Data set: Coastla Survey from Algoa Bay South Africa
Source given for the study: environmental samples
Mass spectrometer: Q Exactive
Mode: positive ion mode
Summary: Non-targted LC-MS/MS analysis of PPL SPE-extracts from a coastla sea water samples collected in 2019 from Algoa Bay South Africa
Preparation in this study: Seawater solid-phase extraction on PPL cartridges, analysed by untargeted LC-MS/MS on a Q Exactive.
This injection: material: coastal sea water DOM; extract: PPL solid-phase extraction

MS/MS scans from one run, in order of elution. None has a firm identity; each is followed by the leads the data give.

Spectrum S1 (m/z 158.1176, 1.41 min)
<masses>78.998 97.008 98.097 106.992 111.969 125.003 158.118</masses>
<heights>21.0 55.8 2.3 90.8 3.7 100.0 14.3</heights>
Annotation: Tentative composition C8H16NO2+. Some main peaks are unassigned, so the spectrum may be mixed.

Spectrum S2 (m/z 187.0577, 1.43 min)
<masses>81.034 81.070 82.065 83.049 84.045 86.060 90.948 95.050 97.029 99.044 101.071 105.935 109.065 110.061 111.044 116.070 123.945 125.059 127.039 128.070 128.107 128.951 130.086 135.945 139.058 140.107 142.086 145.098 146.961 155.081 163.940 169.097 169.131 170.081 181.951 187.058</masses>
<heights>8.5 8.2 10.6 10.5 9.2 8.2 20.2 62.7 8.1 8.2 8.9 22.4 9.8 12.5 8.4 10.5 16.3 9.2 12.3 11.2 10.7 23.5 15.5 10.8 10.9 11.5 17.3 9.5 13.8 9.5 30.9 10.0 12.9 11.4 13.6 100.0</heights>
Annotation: Tentative composition C6H12NaO5+. Another ion of the same compound would help confirm this.

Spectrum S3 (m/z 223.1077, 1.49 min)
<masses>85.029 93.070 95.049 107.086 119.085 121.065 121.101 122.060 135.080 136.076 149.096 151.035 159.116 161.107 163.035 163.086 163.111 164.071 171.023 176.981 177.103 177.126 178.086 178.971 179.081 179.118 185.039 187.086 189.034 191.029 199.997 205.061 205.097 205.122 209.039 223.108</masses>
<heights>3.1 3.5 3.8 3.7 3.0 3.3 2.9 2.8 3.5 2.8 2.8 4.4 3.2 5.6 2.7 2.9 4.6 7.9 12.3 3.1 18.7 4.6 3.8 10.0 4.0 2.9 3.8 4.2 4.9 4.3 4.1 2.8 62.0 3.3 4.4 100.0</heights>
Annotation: C11H15N2O3+; most likely C11H14N2O3 as [M+H]+. No structure assigned.
Assigned peaks: 85.029: C4H5O2+ (loss of C7H10N2O); 93.070: C7H9+ (loss of C4H6N2O3); 95.049: C6H7O+ (loss of C5H8N2O2); 107.086: C8H11+ (loss of C3H4N2O3); 119.085: C9H11+ (loss of C2H4N2O3); 121.065: C8H9O+ (loss of C3H6N2O2); 122.060: C7H8NO+ (loss of C4H7NO2); 136.076: C8H10NO+ (loss of C3H5NO2); 149.096: C10H13O+ (loss of CH2N2O2); 163.086: C9H11N2O+ (loss of C2H4O2); 164.071: C9H10NO2+ (loss of C2H5NO); 177.103: C10H13N2O+ (loss of CH2O2); 178.086: C10H12NO2+ (loss of CH3NO); 179.081: C9H11N2O2+ (loss of C2H4O); 179.118: C10H15N2O+ (loss of CO2); 187.086: C11H11N2O+ (loss of 2 H2O); 205.097: C11H13N2O2+ (loss of H2O); 223.108: C11H15N2O3+ (precursor)

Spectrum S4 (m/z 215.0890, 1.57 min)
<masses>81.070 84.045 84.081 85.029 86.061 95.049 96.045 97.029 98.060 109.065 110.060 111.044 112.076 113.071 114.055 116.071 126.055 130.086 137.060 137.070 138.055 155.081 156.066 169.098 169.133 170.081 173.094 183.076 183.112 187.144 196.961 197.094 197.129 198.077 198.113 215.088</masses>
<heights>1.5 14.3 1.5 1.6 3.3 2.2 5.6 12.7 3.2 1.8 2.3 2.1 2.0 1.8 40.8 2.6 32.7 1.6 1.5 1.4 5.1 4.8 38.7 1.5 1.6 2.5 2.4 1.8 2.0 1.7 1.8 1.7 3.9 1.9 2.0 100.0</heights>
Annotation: Tentative composition C8H16NaO5+. A better scan would help confirm this.

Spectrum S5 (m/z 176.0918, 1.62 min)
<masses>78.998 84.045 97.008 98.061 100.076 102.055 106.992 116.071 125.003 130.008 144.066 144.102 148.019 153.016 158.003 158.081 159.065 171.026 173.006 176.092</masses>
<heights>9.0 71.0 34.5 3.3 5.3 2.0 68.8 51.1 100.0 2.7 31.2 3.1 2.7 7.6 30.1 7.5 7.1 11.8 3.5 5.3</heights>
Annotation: C7H14NO4+; most likely C7H13NO4 as [M+H]+. No structure assigned. Some main peaks are unassigned, so the spectrum may be mixed.

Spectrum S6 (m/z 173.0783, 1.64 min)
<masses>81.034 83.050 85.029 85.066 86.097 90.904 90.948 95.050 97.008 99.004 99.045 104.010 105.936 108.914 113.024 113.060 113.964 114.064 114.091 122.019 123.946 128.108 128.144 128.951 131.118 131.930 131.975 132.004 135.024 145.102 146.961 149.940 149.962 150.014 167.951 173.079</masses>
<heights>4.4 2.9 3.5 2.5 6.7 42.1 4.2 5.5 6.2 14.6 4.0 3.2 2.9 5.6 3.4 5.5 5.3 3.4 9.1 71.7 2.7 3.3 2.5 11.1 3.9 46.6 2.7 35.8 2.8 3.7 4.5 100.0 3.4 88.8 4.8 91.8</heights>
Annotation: Tentative composition C6H14NaO4+. The call may need more than this one scan. Some main peaks are unassigned, so the spectrum may be mixed.

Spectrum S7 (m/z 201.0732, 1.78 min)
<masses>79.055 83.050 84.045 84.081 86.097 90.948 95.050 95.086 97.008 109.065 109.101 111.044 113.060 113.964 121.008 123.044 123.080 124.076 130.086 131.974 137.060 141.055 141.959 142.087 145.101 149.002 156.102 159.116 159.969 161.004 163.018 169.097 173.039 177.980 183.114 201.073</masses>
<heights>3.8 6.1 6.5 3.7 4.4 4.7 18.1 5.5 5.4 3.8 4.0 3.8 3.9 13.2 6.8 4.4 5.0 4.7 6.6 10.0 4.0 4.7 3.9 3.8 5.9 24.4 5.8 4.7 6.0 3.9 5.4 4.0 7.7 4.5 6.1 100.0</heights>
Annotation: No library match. No confident formula. Small ions: 124.076 C7H10NO+.

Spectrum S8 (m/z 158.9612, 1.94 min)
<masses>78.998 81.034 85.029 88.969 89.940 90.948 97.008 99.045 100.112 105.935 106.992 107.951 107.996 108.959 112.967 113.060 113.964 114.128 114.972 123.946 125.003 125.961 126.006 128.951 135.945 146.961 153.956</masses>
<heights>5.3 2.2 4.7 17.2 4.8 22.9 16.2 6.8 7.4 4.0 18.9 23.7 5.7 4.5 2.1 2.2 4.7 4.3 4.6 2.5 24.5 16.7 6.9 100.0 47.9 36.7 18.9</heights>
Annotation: Reads as inorganic or metal-containing ion.

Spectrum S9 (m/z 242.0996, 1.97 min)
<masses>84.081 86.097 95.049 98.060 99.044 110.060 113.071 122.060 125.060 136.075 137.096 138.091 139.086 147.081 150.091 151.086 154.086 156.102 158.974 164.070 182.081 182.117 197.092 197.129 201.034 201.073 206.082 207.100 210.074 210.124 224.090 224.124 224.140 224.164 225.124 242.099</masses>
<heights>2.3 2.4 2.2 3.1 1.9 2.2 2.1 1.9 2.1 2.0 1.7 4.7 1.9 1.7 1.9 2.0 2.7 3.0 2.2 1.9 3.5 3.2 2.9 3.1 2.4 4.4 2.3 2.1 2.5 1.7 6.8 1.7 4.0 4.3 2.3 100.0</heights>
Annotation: Tentative composition C9H17NNaO5+.
Assigned peaks: 84.081: C5H10N+ (loss of C4H7NaO5); 86.097: C5H12N+ (loss of C4H5NaO5); 95.049: C6H7O+ (loss of C3H10NNaO4); 98.060: C5H8NO+ (loss of C4H9NaO4); 99.044: C5H7O2+ (loss of C4H10NNaO3); 110.060: C6H8NO+ (loss of C3H9NaO4); 122.060: C7H8NO+ (loss of C2H9NaO4); 125.060: C7H9O2+ (loss of C2H8NNaO3); 136.075: C8H10NO+ (loss of CH7NaO4); 138.091: C8H12NO+ (loss of CH5NaO4); 150.091: C9H12NO+ (loss of H5NaO4); 154.086: C8H12NO2+ (loss of CH5NaO3); 156.102: C8H14NO2+ (loss of CH3NaO3); 164.070: C9H10NO2+ (loss of H7NaO3); 182.081: C9H12NO3+ (loss of H5NaO2); 201.073: C7H14NaO5+ (loss of C2H3N); 210.074: C8H13NNaO4+ (loss of CH4O); 224.090: C9H15NNaO4+ (loss of H2O); 242.099: C9H17NNaO5+ (precursor)

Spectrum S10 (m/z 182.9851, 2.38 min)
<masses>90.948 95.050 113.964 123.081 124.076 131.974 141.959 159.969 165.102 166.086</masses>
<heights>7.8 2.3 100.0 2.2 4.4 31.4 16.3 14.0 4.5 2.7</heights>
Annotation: Reads as inorganic or metal-containing ion. A better scan would help confirm this.

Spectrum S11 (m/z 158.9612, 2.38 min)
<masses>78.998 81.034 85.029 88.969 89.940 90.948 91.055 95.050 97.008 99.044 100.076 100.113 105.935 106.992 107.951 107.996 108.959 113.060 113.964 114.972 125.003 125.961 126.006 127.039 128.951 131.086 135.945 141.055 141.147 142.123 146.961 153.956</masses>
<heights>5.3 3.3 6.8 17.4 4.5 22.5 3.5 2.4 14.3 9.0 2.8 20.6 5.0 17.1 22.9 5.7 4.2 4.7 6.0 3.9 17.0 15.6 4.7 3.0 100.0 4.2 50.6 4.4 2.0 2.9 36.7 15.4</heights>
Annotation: Reads as inorganic or metal-containing ion.

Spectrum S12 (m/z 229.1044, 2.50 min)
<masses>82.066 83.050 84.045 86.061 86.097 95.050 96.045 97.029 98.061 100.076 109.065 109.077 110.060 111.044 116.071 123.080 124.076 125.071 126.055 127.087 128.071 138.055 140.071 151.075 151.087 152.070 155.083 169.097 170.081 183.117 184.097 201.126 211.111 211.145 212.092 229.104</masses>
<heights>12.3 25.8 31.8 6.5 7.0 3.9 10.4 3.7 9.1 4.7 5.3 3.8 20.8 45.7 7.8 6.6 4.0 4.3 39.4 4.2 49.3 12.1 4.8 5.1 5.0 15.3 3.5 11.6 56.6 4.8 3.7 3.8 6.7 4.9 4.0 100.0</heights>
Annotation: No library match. No confident formula. Small ions: 170.081 C8H12NO3+, 169.097 C8H13N2O2+, 152.070 C8H10NO2+, 151.087 C8H11N2O+, 127.087 C6H11N2O+, 125.071 C6H9N2O+, 124.076 C7H10NO+, 110.060 C6H8NO+, 96.045 C5H6NO+.

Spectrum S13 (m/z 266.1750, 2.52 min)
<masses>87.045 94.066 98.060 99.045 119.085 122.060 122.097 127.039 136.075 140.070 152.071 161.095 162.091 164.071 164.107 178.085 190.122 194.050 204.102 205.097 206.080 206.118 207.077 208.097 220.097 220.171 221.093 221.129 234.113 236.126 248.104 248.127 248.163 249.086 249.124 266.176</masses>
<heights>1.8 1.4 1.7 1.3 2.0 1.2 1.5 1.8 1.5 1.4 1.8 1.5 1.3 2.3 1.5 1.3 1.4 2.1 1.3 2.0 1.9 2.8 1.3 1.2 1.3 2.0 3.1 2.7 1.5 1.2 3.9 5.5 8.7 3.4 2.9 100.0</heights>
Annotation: C15H24NO3+; most likely C15H23NO3 as [M+H]+. No structure assigned.

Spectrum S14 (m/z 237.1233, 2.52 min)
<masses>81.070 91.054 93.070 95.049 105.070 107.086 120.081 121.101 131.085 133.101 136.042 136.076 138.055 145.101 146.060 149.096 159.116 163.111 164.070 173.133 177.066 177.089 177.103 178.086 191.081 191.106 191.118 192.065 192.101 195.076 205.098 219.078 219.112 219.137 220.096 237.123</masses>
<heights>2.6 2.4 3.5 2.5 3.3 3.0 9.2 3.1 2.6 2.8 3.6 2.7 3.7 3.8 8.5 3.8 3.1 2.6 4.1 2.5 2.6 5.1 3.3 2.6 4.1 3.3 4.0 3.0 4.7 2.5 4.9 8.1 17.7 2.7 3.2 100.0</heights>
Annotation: Tentative composition C12H17N2O3+.
Chance of each structure for C12H16N2O3 [M+H]+: Hexobarbital, CN1C(=O)NC(=O)C(C)(C2=CCCCC2)C1=O (0.30); Cyclobarbital, CCC1(C2=CCCCC2)C(=O)NC(=O)NC1=O (0.30); none of these (0.40)
Assigned peaks: 81.070: C6H9+ (loss of C6H8N2O3); 91.054: C7H7+ (loss of C5H10N2O3); 93.070: C7H9+ (loss of C5H8N2O3); 95.049: C6H7O+ (loss of C6H10N2O2); 105.070: C8H9+ (loss of C4H8N2O3); 107.086: C8H11+ (loss of C4H6N2O3); 120.081: C8H10N+ (loss of C4H7NO3); 131.085: C10H11+ (loss of C2H6N2O3); 136.076: C8H10NO+ (loss of C4H7NO2); 138.055: C7H8NO2+ (loss of C5H9NO); 146.060: C9H8NO+ (loss of C3H9NO2); 149.096: C10H13O+ (loss of C2H4N2O2); 163.111: C11H15O+ (loss of CH2N2O2); 164.070: C9H10NO2+ (loss of C3H7NO); 177.066: C9H9N2O2+ (loss of C3H8O); 177.103: C10H13N2O+ (loss of C2H4O2); 178.086: C10H12NO2+ (loss of C2H5NO); 191.081: C10H11N2O2+ (loss of C2H6O); 191.118: C11H15N2O+ (loss of CH2O2); 192.065: C10H10NO3+ (loss of C2H7N); 195.076: C9H11N2O3+ (loss of C3H6); 220.096: C12H14NO3+ (loss of NH3); 237.123: C12H17N2O3+ (precursor)

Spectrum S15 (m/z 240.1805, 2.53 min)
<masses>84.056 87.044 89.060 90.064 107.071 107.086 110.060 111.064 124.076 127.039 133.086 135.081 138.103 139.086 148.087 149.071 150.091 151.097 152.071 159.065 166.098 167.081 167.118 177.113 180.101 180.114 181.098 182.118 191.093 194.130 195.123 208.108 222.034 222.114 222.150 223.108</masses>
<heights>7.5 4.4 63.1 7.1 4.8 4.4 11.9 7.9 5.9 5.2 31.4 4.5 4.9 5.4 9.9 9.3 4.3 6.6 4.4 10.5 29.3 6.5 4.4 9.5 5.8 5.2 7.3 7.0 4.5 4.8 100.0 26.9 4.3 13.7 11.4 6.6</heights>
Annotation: Tentative composition C10H26NO5+.
Assigned peaks: 87.044: C4H7O2+ (loss of C6H19NO3); 89.060: C4H9O2+ (loss of C6H17NO3); 107.071: C4H11O3+ (loss of C6H15NO2); 107.086: C8H11+ (loss of C2H15NO5); 151.097: C6H15O4+ (loss of C4H11NO); 195.123: C8H19O5+ (loss of C2H7N)
